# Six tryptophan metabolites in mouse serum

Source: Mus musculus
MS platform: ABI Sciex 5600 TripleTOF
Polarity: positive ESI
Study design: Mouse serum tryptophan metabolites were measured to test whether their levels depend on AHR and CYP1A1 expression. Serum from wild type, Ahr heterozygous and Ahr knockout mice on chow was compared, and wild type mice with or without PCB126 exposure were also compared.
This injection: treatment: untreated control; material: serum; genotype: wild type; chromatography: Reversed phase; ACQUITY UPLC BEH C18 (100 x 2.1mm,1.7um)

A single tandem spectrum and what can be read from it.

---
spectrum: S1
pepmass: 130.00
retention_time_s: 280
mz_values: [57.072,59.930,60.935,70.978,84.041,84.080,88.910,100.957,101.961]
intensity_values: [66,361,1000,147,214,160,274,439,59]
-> Likely inorganic or metal-containing ion.
